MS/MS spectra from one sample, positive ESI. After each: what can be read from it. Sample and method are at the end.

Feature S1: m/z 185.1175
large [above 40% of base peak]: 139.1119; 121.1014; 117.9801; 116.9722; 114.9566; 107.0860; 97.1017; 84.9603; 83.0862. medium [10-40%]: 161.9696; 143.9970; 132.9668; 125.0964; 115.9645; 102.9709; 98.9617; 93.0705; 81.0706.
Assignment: Ion formula C10H17O3+; adduct and structure open. This scan alone may not settle the call. Some main peaks are unassigned, so the spectrum may be mixed. RT = 231 s

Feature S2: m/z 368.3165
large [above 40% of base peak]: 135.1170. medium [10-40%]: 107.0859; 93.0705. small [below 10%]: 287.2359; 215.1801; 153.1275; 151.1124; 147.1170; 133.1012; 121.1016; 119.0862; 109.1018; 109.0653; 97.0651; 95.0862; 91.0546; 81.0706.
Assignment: Likely formula C22H38O3 ([M+NH4]+, ion C22H42NO3+). RT = 330 s.
Annotated peaks: 93.0705 C7H9+; 95.0862 C7H11+; 107.0859 C8H11+; 109.0653 C7H9O+; 135.1170 C10H15+; 151.1124 C10H15O+; 153.1275 C10H17O+

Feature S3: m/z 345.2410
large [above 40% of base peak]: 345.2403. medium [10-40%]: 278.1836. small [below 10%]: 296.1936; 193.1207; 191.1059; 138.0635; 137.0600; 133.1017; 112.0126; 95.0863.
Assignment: Fragments with one fitting formula: 133.1017 C10H13+, 95.0863 C7H11+. No formula scored well. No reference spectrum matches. RT = 342 s

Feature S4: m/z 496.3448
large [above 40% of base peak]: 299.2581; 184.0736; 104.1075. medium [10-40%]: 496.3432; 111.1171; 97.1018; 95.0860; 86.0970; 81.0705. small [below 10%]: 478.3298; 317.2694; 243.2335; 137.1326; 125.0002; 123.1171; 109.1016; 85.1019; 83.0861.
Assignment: Fragments with one fitting formula: 137.1326 C10H17+, 123.1171 C9H15+, 111.1171 C8H15+, 109.1016 C8H13+, 104.1075 C5H14NO+, 97.1018 C7H13+, 95.0860 C7H11+, 86.0970 C5H12N+, 85.1019 C6H13+, 83.0861 C6H11+, 81.0705 C6H9+. Often a marker: 104.1075 (choline); isomers are possible. Tentative formulas, best first: C28H50NO4S+ 0.32; C31H46NO4+ 0.16. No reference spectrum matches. RT = 345 s

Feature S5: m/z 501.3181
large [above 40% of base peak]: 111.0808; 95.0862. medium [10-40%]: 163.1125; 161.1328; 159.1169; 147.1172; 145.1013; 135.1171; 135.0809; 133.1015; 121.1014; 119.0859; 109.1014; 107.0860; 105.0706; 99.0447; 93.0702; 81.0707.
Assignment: Tentative formulas, best first: C25H45N2O8+ 0.78. If right, neutral C25H44N2O8, [M+H]+. Assuming C25H45N2O8+: assigned ions: 163.1125 C11H15O+, 161.1328 C12H17+, 159.1169 C12H15+, 147.1172 C11H15+, 145.1013 C11H13+, 135.1171 C10H15+, 135.0809 C9H11O+, 133.1015 C10H13+, 121.1014 C9H13+, 119.0859 C9H11+, 111.0808 C7H11O+, 109.1014 C8H13+, 107.0860 C8H11+, 105.0706 C8H9+, 99.0447 C5H7O2+, 95.0862 C7H11+, 93.0702 C7H9+, 81.0707 C6H9+. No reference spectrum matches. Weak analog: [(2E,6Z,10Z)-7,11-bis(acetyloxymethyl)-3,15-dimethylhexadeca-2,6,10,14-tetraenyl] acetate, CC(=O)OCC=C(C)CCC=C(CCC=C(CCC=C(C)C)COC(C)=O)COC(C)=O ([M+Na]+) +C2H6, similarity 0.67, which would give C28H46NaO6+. RT = 346 s

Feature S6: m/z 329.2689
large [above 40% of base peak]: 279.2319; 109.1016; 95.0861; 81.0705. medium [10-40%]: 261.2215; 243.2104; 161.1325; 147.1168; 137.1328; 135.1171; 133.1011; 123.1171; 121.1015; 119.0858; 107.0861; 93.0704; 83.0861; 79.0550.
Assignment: Tentatively the lipid FA 18:1;O2 methyl ester (C19H36O4, [M+H]+). RT = 363 s.
Annotated peaks: 79.0550 C6H7+; 81.0705 C6H9+; 83.0861 C6H11+; 93.0704 C7H9+; 95.0861 C7H11+; 107.0861 C8H11+; 109.1016 C8H13+; 119.0858 C9H11+; 121.1015 C9H13+; 123.1171 C9H15+; 133.1011 C10H13+; 135.1171 C10H15+; 137.1328 C10H17+; 147.1168 C11H15+; 161.1325 C12H17+; 243.2104 C18H27+ (loss of CH10O4); 261.2215 C18H29O+ (loss of CH8O3); 279.2319 C18H31O2+ (loss of CH6O2)

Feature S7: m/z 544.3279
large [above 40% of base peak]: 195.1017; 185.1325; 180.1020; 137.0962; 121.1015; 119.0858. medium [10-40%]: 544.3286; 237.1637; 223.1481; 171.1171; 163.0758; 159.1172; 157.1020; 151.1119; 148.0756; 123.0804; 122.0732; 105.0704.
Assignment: Tentative composition C31H46NO7+. RT = 366 s.
Annotated peaks: 105.0704 C8H9+; 119.0858 C9H11+; 121.1015 C9H13+; 122.0732 C8H10O+•; 123.0804 C8H11O+; 137.0962 C9H13O+; 148.0756 C9H10NO+; 151.1119 C10H15O+; 157.1020 C12H13+; 159.1172 C12H15+; 163.0758 C10H11O2+; 171.1171 C13H15+; 180.1020 C10H14NO2+; 185.1325 C14H17+; 195.1017 C11H15O3+; 223.1481 C17H19+; 237.1637 C18H21+; 544.3286 C31H46NO7+ precursor

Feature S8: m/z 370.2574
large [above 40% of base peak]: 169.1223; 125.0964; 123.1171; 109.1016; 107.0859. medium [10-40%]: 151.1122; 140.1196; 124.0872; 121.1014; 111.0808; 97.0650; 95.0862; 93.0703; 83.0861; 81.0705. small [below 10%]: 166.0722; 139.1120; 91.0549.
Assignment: Tentative composition C20H36NO5+. This scan alone may not settle the call. RT = 375 s.
Annotated peaks: 81.0705 C6H9+; 83.0861 C6H11+; 91.0549 C7H7+; 93.0703 C7H9+; 95.0862 C7H11+; 97.0650 C6H9O+; 107.0859 C8H11+; 109.1016 C8H13+; 111.0808 C7H11O+; 121.1014 C9H13+; 123.1171 C9H15+; 125.0964 C8H13O+; 139.1120 C9H15O+; 151.1122 C10H15O+; 166.0722 C5H12NO5+; 169.1223 C10H17O2+

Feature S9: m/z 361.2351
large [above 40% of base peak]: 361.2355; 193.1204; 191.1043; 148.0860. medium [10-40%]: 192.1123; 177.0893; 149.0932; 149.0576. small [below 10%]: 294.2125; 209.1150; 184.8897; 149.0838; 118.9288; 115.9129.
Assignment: Likely formula C20H34O4 ([M+Na]+, ion C20H34NaO4+). RT = 400 s.
Annotated peaks: 149.0576 C7H10NaO2+; 149.0932 C8H14NaO+; 177.0893 C9H14NaO2+; 191.1043 C10H16NaO2+; 193.1204 C10H18NaO2+; 209.1150 C10H18NaO3+; 361.2355 C20H34NaO4+ precursor

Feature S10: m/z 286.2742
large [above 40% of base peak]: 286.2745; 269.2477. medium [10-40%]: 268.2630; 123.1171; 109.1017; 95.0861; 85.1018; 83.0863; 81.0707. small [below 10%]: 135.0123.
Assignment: [M+H]+ of C17H35NO2; probably Pentadecanoyl Ethanolamide, CCCCCCCCCCCCCCC(=O)NCCO or a near isomer. RT = 404 s.
Structure candidates for C17H35NO2 [M+H]+, most likely first: Pentadecanoyl Ethanolamide, CCCCCCCCCCCCCCC(=O)NCCO (13%); none of these (87%)
Annotated peaks: 81.0707 C6H9+; 83.0863 C6H11+; 85.1018 C6H13+; 95.0861 C7H11+; 109.1017 C8H13+; 123.1171 C9H15+; 268.2630 C17H34NO+ (loss of H2O); 269.2477 C17H33O2+ (loss of NH3); 286.2745 C17H36NO2+ precursor

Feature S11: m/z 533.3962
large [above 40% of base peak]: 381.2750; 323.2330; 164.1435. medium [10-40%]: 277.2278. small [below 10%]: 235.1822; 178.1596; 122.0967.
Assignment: Tentative formulas, best first: C31H53N2O5+ 0.69. Assuming C31H53N2O5+: assigned ions: 381.2750 C21H37N2O4+, 323.2330 C18H31N2O3+, 277.2278 C17H29N2O+, 164.1435 C11H18N+, 122.0967 C8H12N+. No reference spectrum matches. RT = 418 s

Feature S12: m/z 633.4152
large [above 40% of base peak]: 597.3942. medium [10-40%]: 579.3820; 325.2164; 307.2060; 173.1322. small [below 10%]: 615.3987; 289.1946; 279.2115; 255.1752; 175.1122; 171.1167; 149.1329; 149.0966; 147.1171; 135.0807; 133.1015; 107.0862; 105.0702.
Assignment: Likely formula C40H56O6 ([M+H]+, ion C40H57O6+). RT = 433 s.
Annotated peaks: 105.0702 C8H9+; 107.0862 C8H11+; 133.1015 C10H13+; 135.0807 C9H11O+; 147.1171 C11H15+; 149.0966 C10H13O+; 149.1329 C11H17+; 171.1167 C13H15+; 173.1322 C13H17+; 175.1122 C12H15O+; 255.1752 C18H23O+; 279.2115 C21H27+; 289.1946 C22H25+; 307.2060 C22H27O+; 325.2164 C22H29O2+; 579.3820 C40H51O3+ (loss of 3 H2O); 597.3942 C40H53O4+ (loss of 2 H2O)

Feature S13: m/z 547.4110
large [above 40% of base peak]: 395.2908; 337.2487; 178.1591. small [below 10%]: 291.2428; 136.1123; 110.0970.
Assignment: Tentative composition C32H55N2O5+. RT = 438 s.
Annotated peaks: 110.0970 C7H12N+; 136.1123 C9H14N+; 178.1591 C12H20N+; 291.2428 C18H31N2O+; 337.2487 C19H33N2O3+; 395.2908 C22H39N2O4+

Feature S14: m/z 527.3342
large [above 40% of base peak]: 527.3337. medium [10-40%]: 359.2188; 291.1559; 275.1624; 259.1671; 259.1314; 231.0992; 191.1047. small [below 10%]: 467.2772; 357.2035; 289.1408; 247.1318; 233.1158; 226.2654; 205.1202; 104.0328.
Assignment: Tentative composition C30H48NaO6+. RT = 443 s.
Annotated peaks: 191.1047 C10H16NaO2+; 205.1202 C11H18NaO2+; 231.0992 C12H16NaO3+; 233.1158 C12H18NaO3+; 247.1318 C13H20NaO3+; 259.1314 C14H20NaO3+; 259.1671 C15H24NaO2+; 275.1624 C15H24NaO3+; 289.1408 C15H22NaO4+; 291.1559 C15H24NaO4+; 357.2035 C20H30NaO4+; 359.2188 C20H32NaO4+; 467.2772 C27H40NaO5+ (loss of C3H8O); 527.3337 C30H48NaO6+ precursor

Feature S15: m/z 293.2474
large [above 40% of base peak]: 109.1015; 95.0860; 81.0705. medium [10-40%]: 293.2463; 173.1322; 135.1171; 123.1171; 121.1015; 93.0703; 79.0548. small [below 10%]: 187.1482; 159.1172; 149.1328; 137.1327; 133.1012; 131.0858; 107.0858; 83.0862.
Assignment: Tentatively the lipid FA 18:3 methyl ester (C19H32O2, [M+H]+). RT = 449 s.
Annotated peaks: 79.0548 C6H7+; 81.0705 C6H9+; 83.0862 C6H11+; 93.0703 C7H9+; 95.0860 C7H11+; 107.0858 C8H11+; 109.1015 C8H13+; 121.1015 C9H13+; 123.1171 C9H15+; 131.0858 C10H11+; 133.1012 C10H13+; 135.1171 C10H15+; 137.1327 C10H17+; 149.1328 C11H17+; 159.1172 C12H15+; 293.2463 C19H33O2+ precursor

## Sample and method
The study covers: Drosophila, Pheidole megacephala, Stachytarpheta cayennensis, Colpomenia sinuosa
Acquired on: Q Exactive
Method: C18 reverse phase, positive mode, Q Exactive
Latitude and longitude as deposited: 21.64 N, 158.06 W
Extract: methanol-water (7:3)
Title: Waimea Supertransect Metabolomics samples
